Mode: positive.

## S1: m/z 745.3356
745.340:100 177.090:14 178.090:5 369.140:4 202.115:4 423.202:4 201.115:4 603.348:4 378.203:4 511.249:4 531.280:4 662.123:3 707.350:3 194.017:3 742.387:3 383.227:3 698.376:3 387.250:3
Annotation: Ion C37H54NaO14+, likely [M+Na]+ of C37H54O14; structure open. Another ion of the same compound would help confirm this. (p = 0.78). RT 382 s.
Peaks:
745.340 C37H54NaO14+ precursor
423.202 C22H31O8+
383.227 C17H35O9+
177.090 C11H13O2+

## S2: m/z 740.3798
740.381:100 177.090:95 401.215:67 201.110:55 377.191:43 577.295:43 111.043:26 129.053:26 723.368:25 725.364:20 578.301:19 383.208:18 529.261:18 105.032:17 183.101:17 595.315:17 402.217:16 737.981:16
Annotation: Ion C37H58NO14+, likely [M+NH4]+ of C37H54O14; structure open. This scan alone may not settle the call. (p = 0.79). RT 383 s.
Peaks:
740.381 C37H58NO14+ precursor
577.295 C31H45O10+
529.261 C26H41O11+
401.215 C20H33O8+
201.110 C10H17O4+
183.101 C10H15O3+
177.090 C11H13O2+
129.053 C6H9O3+
111.043 C6H7O2+
105.032 C7H5O+

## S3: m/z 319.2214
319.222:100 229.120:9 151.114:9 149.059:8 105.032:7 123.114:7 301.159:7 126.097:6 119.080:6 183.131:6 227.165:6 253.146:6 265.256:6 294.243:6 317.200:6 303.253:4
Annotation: Tentative composition C18H32NaO3+. Another ion of the same compound would help confirm this. RT 383 s.

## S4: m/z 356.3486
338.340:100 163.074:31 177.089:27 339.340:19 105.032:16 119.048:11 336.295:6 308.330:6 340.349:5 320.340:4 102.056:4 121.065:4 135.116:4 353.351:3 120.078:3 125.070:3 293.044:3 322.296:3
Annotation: Tentative composition C22H46NO2+. This scan alone may not settle the call. RT 384 s.

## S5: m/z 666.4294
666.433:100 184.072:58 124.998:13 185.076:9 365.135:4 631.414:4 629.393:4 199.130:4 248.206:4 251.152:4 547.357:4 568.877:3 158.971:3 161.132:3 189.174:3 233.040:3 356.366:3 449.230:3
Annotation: Tentative composition C33H65NO10P+. This scan alone may not settle the call. (p = 0.71). RT 384 s.
Peaks:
666.433 C33H65NO10P+ precursor
233.040 C5H14O8P+
199.130 C11H19O3+
184.072 C5H15NO4P+
161.132 C12H17+
124.998 C2H6O4P+

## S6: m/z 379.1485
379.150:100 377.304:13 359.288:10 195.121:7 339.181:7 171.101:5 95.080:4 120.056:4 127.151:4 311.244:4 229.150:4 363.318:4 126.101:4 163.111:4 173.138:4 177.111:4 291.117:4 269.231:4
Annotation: Tentative composition C21H24NaO5+. Another ion of the same compound would help confirm this. RT 384 s.

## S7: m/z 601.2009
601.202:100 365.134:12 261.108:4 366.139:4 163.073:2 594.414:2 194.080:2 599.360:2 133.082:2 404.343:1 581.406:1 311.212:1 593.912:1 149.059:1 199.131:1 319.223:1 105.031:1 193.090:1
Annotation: Ion C32H34NaO10+, likely [M+Na]+ of C32H34O10; structure open. Another ion of the same compound would help confirm this. (p = 0.81). RT 385 s.
Peaks:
601.202 C32H34NaO10+ precursor
149.059 C9H9O2+
105.031 C5H6NaO+

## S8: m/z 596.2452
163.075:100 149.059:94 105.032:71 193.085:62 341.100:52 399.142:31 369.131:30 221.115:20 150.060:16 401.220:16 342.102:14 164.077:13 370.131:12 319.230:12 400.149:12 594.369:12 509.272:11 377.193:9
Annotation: Ion C32H38NO10+, likely [M+NH4]+ of C32H34O10; structure open. (p = 0.83). RT 385 s.
Peaks:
401.220 C31H29+
399.142 C22H23O7+
377.193 C21H29O6+
369.131 C21H21O6+
341.100 C19H17O6+
221.115 C13H17O3+
193.085 C11H13O3+
163.075 C10H11O2+
149.059 C9H9O2+
105.032 C7H5O+

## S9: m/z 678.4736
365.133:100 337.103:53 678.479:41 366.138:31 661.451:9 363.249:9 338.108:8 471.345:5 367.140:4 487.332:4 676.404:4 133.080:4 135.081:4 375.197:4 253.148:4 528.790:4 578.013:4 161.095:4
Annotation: Tentative composition C35H68NO11+. This scan alone may not settle the call. RT 385 s.

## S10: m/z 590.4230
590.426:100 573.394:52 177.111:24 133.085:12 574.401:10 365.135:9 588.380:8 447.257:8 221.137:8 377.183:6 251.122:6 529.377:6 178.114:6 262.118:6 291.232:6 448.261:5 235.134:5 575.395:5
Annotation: Ion C31H60NO9+, likely [M+NH4]+ of C31H56O9; structure open. This scan alone may not settle the call. (p = 0.89). RT 386 s.
Chance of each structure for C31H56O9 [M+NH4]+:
CCCCCCCCCc1ccc(OCCOCCOCCOCCOCCOCCOCCOCCO)cc1 (0.42)
CCCCCCC(C)(C)c1ccc(OCCOCCOCCOCCOCCOCCOCCOCCO)cc1 (0.03)
something else (0.55)
Peaks:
590.426 C31H60NO9+ precursor
573.394 C31H57O9+ (loss of NH3)
529.377 C29H53O8+ (loss of C2H7NO)
447.257 C22H39O9+
291.232 C19H31O2+

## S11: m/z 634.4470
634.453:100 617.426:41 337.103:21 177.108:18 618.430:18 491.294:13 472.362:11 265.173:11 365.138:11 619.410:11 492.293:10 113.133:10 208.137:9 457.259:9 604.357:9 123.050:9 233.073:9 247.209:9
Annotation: Tentative composition C33H64NO10+. This scan alone may not settle the call. RT 386 s.

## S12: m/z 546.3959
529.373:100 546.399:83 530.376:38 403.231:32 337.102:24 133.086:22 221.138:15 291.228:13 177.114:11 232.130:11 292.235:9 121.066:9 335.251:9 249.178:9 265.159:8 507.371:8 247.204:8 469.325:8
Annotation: Ion C29H56NO8+, likely [M+NH4]+ of C29H52O8; structure open. This scan alone may not settle the call. (p = 0.80). RT 387 s.
Chance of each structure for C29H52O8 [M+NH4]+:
CCCCCCC(C)(C)c1ccc(OCCOCCOCCOCCOCCOCCOCCO)cc1 (0.06)
CCCCCCCCCc1ccc(OCCOCCOCCOCCOCCOCCOCCO)cc1 (0.04)
something else (0.90)
Peaks:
546.399 C29H56NO8+ precursor
529.373 C29H53O8+ (loss of NH3)
403.231 C20H35O8+
291.228 C19H31O2+
265.159 C19H21O+
247.204 C17H27O+
121.066 C8H9O+

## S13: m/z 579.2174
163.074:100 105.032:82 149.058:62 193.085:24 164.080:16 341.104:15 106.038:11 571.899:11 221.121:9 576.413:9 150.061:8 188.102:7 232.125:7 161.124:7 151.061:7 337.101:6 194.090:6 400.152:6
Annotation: Ion C32H35O10+, likely [M+H]+ of C32H34O10; structure open. (p = 0.72). RT 388 s.
Peaks:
341.104 C19H17O6+
193.085 C11H13O3+
163.074 C10H11O2+
149.058 C9H9O2+
105.032 C7H5O+

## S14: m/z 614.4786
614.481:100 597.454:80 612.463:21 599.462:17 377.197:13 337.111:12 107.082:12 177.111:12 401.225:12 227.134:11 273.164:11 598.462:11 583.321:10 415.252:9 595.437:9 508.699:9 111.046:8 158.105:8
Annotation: Tentative composition C31H68NO10+. This scan alone may not settle the call. RT 389 s.

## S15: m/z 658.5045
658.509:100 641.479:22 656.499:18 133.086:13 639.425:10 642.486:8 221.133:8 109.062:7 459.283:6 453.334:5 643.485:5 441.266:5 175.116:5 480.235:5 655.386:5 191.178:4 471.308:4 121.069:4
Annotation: Composition C33H72NO11+; not identified further. This scan alone may not settle the call. RT 390 s.

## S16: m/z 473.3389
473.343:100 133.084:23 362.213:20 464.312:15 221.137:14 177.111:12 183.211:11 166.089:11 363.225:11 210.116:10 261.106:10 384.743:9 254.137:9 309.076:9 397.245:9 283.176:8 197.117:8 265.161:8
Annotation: Tentative composition C24H50NaO7+. Another ion of the same compound would help confirm this. RT 391 s.

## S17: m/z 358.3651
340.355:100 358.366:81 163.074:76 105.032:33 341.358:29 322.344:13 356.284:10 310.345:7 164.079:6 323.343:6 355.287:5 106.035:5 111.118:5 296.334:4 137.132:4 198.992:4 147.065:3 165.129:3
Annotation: Ion C22H48NO2+, likely [M+H]+ of C22H47NO2; structure open. RT 391 s.

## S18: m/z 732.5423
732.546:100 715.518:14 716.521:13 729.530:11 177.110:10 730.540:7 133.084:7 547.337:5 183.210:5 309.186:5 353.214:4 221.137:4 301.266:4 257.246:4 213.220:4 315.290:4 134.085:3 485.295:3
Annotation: Tentative composition C36H78NO13+. RT 394 s.

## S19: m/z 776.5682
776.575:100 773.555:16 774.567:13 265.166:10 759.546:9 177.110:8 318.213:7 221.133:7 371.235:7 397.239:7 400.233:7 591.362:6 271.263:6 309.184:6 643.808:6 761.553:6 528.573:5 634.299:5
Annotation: Tentative composition C38H82NO14+. Another ion of the same compound would help confirm this. RT 394 s.

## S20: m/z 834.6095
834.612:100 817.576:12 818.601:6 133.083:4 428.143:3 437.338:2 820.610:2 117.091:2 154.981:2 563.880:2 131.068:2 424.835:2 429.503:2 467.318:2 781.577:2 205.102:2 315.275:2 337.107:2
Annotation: Tentative composition C41H88NO15+. This scan alone may not settle the call. RT 394 s.

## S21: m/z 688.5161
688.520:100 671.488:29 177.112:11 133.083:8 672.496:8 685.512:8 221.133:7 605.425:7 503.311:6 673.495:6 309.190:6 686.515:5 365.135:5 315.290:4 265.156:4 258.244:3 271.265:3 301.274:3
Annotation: Ion C34H74NO12+, likely [M+NH4]+ of C34H70O12; structure open. This scan alone may not settle the call. (p = 0.83). RT 395 s.
Chance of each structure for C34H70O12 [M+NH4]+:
CCCCCCCCCCCCOCCOCCOCCOCCOCCOCCOCCOCCOCCOCCOCCO (0.35)
something else (0.65)
Peaks:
671.488 C34H71O12+ (loss of NH3)
309.190 C14H29O7+
301.274 C18H37O3+
265.156 C19H21O+
258.244 C15H32NO2+
221.133 C17H17+
177.112 C8H17O4+

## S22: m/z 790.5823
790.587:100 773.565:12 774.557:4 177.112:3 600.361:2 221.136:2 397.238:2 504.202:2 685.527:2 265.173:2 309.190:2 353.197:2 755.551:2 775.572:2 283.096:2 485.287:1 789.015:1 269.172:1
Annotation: Tentative composition C39H84NO14+. This scan alone may not settle the call. (p = 0.73). RT 395 s.
Peaks:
790.587 C39H84NO14+ precursor
774.557 C38H80NO14+ (loss of CH4)
773.565 C39H81O14+ (loss of NH3)
755.551 C39H79O13+ (loss of H2O + NH3)
309.190 C14H29O7+
283.096 C17H15O4+
269.172 C15H25O4+
221.136 C10H21O5+
177.112 C8H17O4+

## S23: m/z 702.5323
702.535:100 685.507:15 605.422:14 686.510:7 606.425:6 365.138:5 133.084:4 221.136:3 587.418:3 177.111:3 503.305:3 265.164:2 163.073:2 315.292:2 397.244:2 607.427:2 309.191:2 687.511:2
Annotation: Ion C35H76NO12+, likely [M+NH4]+ of C35H72O12; structure open. This scan alone may not settle the call. (p = 0.84). RT 396 s.
Chance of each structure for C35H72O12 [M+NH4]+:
CCCCCCCCCCCCCOCCOCCOCCOCCOCCOCCOCCOCCOCCOCCOCCO (0.24)
CC(C)CCCCCCCCCCOCCOCCOCCOCCOCCOCCOCCOCCOCCOCCOCCO (0.05)
something else (0.71)
Peaks:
702.535 C35H76NO12+ precursor
685.507 C35H73O12+ (loss of NH3)
503.305 C22H47O12+
309.191 C14H29O7+
265.164 C12H25O6+
221.136 C10H21O5+
177.111 C8H17O4+
163.073 C10H11O2+
133.084 C6H13O3+

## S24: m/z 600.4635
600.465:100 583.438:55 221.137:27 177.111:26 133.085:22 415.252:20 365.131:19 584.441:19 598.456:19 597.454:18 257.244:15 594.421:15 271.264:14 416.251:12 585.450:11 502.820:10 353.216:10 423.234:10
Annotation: Tentative composition C30H66NO10+. RT 397 s.

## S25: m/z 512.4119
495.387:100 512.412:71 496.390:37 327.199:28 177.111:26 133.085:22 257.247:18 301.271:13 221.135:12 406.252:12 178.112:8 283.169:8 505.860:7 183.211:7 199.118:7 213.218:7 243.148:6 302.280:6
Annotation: Tentatively Dodecylheptaglycol, CCCCCCCCCCCCOCCOCCOCCOCCOCCOCCOCCO or a related isomer (C26H54O8, [M+NH4]+). (p = 0.56). RT 398 s.
Chance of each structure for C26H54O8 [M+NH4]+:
Dodecylheptaglycol, CCCCCCCCCCCCOCCOCCOCCOCCOCCOCCOCCO (0.56)
something else (0.44)
Peaks:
512.412 C26H58NO8+ precursor
495.387 C26H55O8+ (loss of NH3)
327.199 C14H31O8+
257.247 C16H33O2+
221.135 C10H21O5+
213.218 C14H29O+
183.211 C13H27+
177.111 C8H17O4+
133.085 C6H13O3+

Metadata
Source: Homo sapiens
Instrument: maXis
Sample metadata: material: skin swab
Project: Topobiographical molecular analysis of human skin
